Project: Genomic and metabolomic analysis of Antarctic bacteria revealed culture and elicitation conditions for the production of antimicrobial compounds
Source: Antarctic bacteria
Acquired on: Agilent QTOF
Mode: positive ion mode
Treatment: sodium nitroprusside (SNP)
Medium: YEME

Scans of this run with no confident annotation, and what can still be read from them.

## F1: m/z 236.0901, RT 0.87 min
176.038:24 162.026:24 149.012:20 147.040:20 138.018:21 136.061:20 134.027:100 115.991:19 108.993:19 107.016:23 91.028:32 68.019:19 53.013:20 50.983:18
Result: Ion formula probably C12H14NO4+. This scan alone may not settle the call. Much of the strong signal is not assigned to this ion.

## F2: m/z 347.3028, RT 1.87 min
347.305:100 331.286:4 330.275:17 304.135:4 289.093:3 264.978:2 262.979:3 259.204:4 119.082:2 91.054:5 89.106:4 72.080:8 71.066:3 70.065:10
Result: Losses from the precursor: NH3 to 330.275. Fragments with one fitting formula: 91.054 C7H7+, 89.106 C4H13N2+, 72.080 C4H10N+, 70.065 C4H8N+. Often a marker: 91.054 (benzyl or tropylium), 70.065 (proline immonium); isomers are possible.

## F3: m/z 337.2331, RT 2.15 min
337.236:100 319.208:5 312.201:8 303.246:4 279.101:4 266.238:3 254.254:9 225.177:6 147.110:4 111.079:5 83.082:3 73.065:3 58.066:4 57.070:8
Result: Losses from the precursor: H2S to 303.246. Fragments with one fitting formula: 58.066 C3H8N+, 57.070 C4H9+.

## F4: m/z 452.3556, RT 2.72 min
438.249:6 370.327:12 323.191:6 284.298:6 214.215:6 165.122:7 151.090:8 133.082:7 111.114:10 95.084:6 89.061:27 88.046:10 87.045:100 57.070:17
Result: Fragments with one fitting formula: 165.122 C6H17N2O3+, 89.061 C4H9O2+, 87.045 C4H7O2+, 57.070 C4H9+. Often a marker: 89.061 (polyethylene glycol unit); isomers are possible. Tentative formulas, best first: C23H50NO7+ (52% of fragment height).

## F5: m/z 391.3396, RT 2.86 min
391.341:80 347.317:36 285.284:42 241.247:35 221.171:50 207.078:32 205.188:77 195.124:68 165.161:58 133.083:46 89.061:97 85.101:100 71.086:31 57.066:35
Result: Ion formula probably C22H47O5+.

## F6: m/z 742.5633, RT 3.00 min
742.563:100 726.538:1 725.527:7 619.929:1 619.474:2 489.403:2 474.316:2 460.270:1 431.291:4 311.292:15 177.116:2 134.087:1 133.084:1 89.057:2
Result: Tentatively CCCCCCCCCCCCCCCCCC(=O)OCCOCCOCCOCCOCCOCCOCCOCCOCCOCCO or a related isomer (C38H76O12, [M+NH4]+). Likely class: Fatty Acyls. This scan alone may not settle the call.
Assigned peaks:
m/z 311.292 C20H39O2+
m/z 460.270 C19H42NO11+
m/z 726.538 C37H76NO12+ loss of CH4
m/z 742.563 C38H80NO12+ precursor
Ranked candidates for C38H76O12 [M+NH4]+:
CCCCCCCCCCCCCCCCCC(=O)OCCOCCOCCOCCOCCOCCOCCOCCOCCOCCO: 59%
other: 41%

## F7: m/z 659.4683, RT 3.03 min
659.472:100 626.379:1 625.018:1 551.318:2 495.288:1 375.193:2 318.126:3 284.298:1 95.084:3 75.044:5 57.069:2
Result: Fragments with one fitting formula: 75.044 C3H7O2+, 57.069 C4H9+.
